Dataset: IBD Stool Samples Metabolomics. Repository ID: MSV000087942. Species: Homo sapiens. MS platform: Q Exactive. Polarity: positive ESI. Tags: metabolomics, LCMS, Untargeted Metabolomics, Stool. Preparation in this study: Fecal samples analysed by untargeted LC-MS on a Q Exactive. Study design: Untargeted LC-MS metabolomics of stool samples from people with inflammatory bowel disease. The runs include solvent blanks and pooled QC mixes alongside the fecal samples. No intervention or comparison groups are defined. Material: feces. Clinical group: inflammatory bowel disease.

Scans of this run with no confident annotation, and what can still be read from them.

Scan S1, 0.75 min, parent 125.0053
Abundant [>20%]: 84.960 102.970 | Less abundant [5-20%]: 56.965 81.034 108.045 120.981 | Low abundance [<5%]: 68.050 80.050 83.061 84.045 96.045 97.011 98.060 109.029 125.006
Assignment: Unassigned.

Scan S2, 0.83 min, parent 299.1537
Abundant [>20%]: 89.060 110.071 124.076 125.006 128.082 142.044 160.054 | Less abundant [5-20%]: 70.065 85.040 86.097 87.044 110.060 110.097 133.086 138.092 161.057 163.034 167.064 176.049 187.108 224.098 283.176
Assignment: C13H23N4O2S+; most likely C13H22N4O2S as [M+H]+. No structure assigned.
Peak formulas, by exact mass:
- 224.098 C11H16N2OS+•
- 176.049 C5H10N3O2S+
- 167.064 C8H11N2S+
- 160.054 C5H10N3OS+
- 142.044 C5H8N3S+
- 138.092 C8H12NO+
- 128.082 C5H10N3O+
- 125.006 C6H5OS+
- 124.076 C7H10NO+
- 110.097 C7H12N+
- 110.071 C5H8N3+
- 110.060 C6H8NO+
- 87.044 C4H7O2+
- 86.097 C5H12N+
- 85.040 C3H5N2O+
- 70.065 C4H8N+

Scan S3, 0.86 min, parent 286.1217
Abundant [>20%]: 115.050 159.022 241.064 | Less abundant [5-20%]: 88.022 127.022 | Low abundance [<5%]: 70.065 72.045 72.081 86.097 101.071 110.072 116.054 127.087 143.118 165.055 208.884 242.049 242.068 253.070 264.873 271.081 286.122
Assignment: Tentative composition C12H20N3O3S+.
Peak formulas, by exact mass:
- 286.122 C12H20N3O3S+ (precursor)
- 241.064 C10H13N2O3S+ (C2H7N lost)
- 159.022 C5H7N2O2S+
- 127.022 C6H7OS+
- 115.050 C4H7N2O2+
- 88.022 C3H6NS+
- 72.081 C4H10N+
- 72.045 C3H6NO+

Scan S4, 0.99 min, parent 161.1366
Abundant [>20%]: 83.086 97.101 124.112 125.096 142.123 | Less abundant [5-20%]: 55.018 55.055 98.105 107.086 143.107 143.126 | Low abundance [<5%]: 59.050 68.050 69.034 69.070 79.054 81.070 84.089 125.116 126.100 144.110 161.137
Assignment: No annotation.

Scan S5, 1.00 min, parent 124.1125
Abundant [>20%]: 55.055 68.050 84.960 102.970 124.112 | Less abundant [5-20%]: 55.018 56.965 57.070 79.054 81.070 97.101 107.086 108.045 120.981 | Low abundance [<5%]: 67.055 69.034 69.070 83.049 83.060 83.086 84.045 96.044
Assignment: Tentative composition C8H14N+. Another ion of the same compound would help confirm this.

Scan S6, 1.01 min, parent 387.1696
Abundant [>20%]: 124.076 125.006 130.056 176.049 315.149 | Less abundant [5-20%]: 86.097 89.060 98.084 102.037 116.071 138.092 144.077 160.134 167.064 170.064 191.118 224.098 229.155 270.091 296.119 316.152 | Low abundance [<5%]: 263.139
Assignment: Fragments with one fitting formula: 160.134 C8H18NO2+, 144.077 C5H10N3O2+, 138.092 C8H12NO+, 124.076 C7H10NO+, 116.071 C5H10NO2+, 89.060 C4H9O2+, 86.097 C5H12N+.

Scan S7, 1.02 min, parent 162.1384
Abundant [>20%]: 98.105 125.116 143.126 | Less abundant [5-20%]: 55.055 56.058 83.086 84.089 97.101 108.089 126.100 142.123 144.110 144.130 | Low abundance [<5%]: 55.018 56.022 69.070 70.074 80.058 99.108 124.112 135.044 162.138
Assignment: Fragments with one fitting formula: 97.101 C7H13+, 83.086 C6H11+.

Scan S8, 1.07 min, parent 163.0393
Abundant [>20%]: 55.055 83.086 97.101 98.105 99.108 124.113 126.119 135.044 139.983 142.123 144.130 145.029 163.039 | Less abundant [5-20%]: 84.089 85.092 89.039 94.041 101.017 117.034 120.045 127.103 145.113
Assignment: Tentative composition C9H7O3+. Some main peaks are unassigned, so the spectrum may be mixed.

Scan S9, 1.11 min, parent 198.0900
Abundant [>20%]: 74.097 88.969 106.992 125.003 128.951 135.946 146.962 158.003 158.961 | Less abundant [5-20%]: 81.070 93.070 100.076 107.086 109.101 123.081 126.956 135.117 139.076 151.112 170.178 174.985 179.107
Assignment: Fragments with one fitting formula: 139.076 C8H11O2+, 123.081 C8H11O+, 107.086 C8H11+, 93.070 C7H9+, 81.070 C6H9+, 74.097 C4H12N+.

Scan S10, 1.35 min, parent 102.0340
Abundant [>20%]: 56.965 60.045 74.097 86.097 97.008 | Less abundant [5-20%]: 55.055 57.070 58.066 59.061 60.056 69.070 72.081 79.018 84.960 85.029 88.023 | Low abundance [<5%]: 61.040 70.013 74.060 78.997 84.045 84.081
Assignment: Not annotated.

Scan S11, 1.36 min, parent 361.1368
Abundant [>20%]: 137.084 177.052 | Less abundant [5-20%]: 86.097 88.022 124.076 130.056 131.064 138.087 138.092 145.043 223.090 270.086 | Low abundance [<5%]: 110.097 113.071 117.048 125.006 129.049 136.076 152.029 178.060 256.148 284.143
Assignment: Fragments with one fitting formula: 138.092 C8H12NO+, 124.076 C7H10NO+, 86.097 C5H12N+.

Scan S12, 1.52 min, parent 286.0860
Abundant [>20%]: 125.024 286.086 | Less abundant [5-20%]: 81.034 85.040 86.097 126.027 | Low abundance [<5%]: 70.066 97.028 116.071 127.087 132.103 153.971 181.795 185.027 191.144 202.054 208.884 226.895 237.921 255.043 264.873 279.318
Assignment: C11H16N3O4S+; most likely C11H15N3O4S as [M+H]+. No structure assigned.
Peak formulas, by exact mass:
- 286.086 C11H16N3O4S+ (precursor)
- 125.024 C6H5O3+
- 86.097 C5H12N+
- 85.040 C3H5N2O+
- 81.034 C5H5O+
- 70.066 C4H8N+

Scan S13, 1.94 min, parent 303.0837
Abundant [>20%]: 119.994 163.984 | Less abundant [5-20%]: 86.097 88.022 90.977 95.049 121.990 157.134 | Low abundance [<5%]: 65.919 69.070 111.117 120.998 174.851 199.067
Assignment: Tentative composition C12H19N2O3S2+.
Peak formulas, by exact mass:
- 163.984 C4H6NO2S2+
- 157.134 C8H17N2O+
- 119.994 C3H6NS2+
- 95.049 C6H7O+
- 88.022 C3H6NS+
- 86.097 C5H12N+

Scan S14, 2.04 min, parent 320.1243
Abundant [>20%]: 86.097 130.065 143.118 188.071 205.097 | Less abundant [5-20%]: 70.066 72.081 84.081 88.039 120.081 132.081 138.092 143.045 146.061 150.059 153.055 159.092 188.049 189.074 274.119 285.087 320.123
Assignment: Tentatively aspartyltryptophan, NC(CC(=O)O)C(=O)NC(Cc1c[nH]c2ccccc12)C(=O)O or a related isomer (C15H17N3O5, [M+H]+).
Peak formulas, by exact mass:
- 320.123 C15H18N3O5+ (precursor)
- 274.119 C14H16N3O3+ (CH2O2 lost)
- 205.097 C11H13N2O2+
- 188.071 C11H10NO2+
- 159.092 C10H11N2+
- 153.055 C8H9O3+
- 146.061 C9H8NO+
- 143.045 C5H7N2O3+
- 138.092 C8H12NO+
- 132.081 C9H10N+
- 130.065 C9H8N+
- 120.081 C8H10N+
- 88.039 C3H6NO2+
- 86.097 C5H12N+
- 84.081 C5H10N+
- 72.081 C4H10N+
- 70.066 C4H8N+
Structure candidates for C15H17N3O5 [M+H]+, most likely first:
- aspartyltryptophan, NC(CC(=O)O)C(=O)NC(Cc1c[nH]c2ccccc12)C(=O)O, p=0.70
- NC(CC(=O)NC(Cc1c[nH]c2ccccc12)C(=O)O)C(=O)O, p=0.03
- something else, p=0.27

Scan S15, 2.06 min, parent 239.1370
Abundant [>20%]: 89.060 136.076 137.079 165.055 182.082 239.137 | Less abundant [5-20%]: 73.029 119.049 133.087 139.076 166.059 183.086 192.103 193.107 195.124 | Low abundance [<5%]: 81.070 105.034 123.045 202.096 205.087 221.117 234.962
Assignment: Tentative composition C10H20N2NaO3+. The call may need more than this one scan.
Peak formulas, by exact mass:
- 239.137 C10H20N2NaO3+ (precursor)
- 139.076 C8H11O2+
- 136.076 C8H10NO+
- 133.087 C6H13O3+
- 123.045 C7H7O2+
- 119.049 C8H7O+
- 105.034 C7H5O+
- 89.060 C4H9O2+
- 81.070 C6H9+
- 73.029 C3H5O2+

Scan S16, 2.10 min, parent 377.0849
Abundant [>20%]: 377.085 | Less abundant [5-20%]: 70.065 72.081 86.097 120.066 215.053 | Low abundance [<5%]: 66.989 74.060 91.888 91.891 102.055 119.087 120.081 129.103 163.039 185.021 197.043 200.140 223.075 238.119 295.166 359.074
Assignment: Precursor loses H2O to 359.074. Fragments with one fitting formula: 129.103 C6H13N2O+, 120.081 C8H10N+, 120.066 C4H10NO3+, 102.055 C4H8NO2+, 86.097 C5H12N+, 74.060 C3H8NO+, 72.081 C4H10N+, 70.065 C4H8N+.

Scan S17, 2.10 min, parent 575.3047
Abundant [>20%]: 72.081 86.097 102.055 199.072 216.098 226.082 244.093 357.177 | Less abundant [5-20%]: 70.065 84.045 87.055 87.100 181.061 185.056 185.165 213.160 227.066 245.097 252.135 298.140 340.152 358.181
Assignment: C24H43N6O10+; most likely C24H42N6O10 as [M+H]+. No structure assigned.
Peak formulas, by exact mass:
- 340.152 C15H22N3O6+
- 298.140 C13H20N3O5+
- 252.135 C12H18N3O3+
- 244.093 C9H14N3O5+
- 227.066 C9H11N2O5+
- 226.082 C9H12N3O4+
- 216.098 C8H14N3O4+
- 213.160 C11H21N2O2+
- 185.165 C10H21N2O+
- 185.056 C7H9N2O4+
- 181.061 C8H9N2O3+
- 102.055 C4H8NO2+
- 87.055 C3H7N2O+
- 86.097 C5H12N+
- 84.045 C4H6NO+
- 72.081 C4H10N+
- 70.065 C4H8N+

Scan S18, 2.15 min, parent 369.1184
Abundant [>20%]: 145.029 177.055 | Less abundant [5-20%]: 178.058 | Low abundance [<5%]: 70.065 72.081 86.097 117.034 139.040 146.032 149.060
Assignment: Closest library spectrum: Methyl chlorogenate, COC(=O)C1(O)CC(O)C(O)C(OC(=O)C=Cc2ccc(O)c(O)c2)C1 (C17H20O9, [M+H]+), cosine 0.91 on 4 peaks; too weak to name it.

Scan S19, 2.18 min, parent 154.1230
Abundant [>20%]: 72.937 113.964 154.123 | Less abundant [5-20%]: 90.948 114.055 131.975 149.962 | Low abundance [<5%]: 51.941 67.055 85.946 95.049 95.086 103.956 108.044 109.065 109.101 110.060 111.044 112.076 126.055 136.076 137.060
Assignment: Tentative composition C9H16NO+. This scan alone may not settle the call.

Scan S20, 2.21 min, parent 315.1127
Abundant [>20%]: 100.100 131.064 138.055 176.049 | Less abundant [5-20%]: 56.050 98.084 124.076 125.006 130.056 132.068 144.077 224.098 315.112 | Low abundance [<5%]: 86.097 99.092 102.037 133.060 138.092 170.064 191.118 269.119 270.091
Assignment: Fragments with one fitting formula: 144.077 C5H10N3O2+, 138.055 C7H8NO2+, 124.076 C7H10NO+, 56.050 C3H6N+. Formula candidates: C12H19N4O4S+, score 0.31.

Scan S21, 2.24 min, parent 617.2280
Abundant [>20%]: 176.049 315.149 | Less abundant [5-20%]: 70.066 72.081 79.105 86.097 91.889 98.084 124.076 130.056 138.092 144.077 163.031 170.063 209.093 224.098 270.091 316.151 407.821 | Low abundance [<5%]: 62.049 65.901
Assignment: Fragments with one fitting formula: 144.077 C5H10N3O2+, 138.092 C8H12NO+, 124.076 C7H10NO+, 86.097 C5H12N+, 72.081 C4H10N+, 70.066 C4H8N+.

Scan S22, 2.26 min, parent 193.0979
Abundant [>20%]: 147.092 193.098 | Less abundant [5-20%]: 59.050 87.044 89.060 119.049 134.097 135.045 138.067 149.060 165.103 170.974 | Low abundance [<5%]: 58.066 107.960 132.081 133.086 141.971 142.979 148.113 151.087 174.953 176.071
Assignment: C10H13N2O2+; most likely C10H12N2O2 as [M+H]+. No structure assigned.
Peak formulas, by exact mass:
- 193.098 C10H13N2O2+ (precursor)
- 176.071 C10H10NO2+ (NH3 lost)
- 165.103 C9H13N2O+ (CO lost)
- 151.087 C8H11N2O+ (C2H2O lost)
- 149.060 C9H9O2+ (CH4N2 lost)
- 147.092 C9H11N2+ (CH2O2 lost)
- 135.045 C8H7O2+ (C2H6N2 lost)
- 134.097 C9H12N+ (CHNO2 lost)
- 132.081 C9H10N+ (CH3NO2 lost)
- 119.049 C8H7O+ (C2H6N2O lost)
- 87.044 C4H7O2+
- 59.050 C3H7O+
- 58.066 C3H8N+
